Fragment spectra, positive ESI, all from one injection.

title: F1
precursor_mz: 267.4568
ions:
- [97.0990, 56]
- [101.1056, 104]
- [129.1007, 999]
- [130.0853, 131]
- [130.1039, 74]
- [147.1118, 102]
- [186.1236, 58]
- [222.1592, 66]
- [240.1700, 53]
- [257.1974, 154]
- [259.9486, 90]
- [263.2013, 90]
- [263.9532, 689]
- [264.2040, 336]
No confident formula. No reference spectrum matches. Retention time: 4.5 min.

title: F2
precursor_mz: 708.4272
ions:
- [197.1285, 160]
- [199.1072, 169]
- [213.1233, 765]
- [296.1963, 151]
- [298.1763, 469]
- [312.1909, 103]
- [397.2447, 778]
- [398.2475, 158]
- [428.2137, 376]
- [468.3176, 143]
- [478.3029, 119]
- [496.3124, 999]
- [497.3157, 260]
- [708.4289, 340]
[M+H]+ of C34H57N7O9; probably CC(C)C(NC(=O)C(NC(=O)C1CCCN1C(=O)C(N)C(C)O)C(C)C)C(=O)NC(C(=O)N1CCCC1C(=O)N1CCCC1C(=O)O)C(C)C or a near isomer. Retention time: 4.6 min.
Peaks:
  199.1072 C9H15N2O3+
  708.4289 C34H58N7O9+ (precursor)
Structure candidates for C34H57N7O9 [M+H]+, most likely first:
  0.78 CC(C)C(NC(=O)C(NC(=O)C1CCCN1C(=O)C(N)C(C)O)C(C)C)C(=O)NC(C(=O)N1CCCC1C(=O)N1CCCC1C(=O)O)C(C)C
  0.22 none of these

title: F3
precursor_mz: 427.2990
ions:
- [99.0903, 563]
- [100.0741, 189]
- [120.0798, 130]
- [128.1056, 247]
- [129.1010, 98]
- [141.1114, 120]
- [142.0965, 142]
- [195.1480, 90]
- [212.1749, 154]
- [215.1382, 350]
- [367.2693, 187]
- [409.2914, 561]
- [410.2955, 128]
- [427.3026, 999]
[M+H]+ of C20H38N6O4; probably leupeptin, CC(=O)NC(CC(C)C)C(=O)NC(CC(C)C)C(=O)NC(C=O)CCCNC(=N)N or a near isomer. A better scan would help confirm this. Retention time: 4.6 min.
Peaks:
  99.0903 C5H11N2+
  100.0741 C5H10NO+
  120.0798 C8H10N+
  128.1056 C7H14NO+
  129.1010 C6H13N2O+
  141.1114 C6H13N4+
  142.0965 C6H12N3O+
  195.1480 C11H19N2O+
  212.1749 C11H22N3O+
  215.1382 C10H19N2O3+
  367.2693 C19H35N4O3+ (CH4N2O lost)
  409.2914 C20H37N6O3+ (H2O lost)
  427.3026 C20H39N6O4+ (precursor)
Structure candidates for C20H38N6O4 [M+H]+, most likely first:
  0.21 leupeptin, CC(=O)NC(CC(C)C)C(=O)NC(CC(C)C)C(=O)NC(C=O)CCCNC(=N)N
  0.03 Acetyl-leucyl-isoleucyl-argininal, CCC(C)C(NC(=O)C(CC(C)C)NC(C)=O)C(=O)NC(C=O)CCCNC(=N)N
  0.76 none of these

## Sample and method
Organism: Xenorhabdus
Instrument: impact
Preparation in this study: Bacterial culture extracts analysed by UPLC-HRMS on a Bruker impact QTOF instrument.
Title: Xenorhabdus Photorhabdus GoetheUni
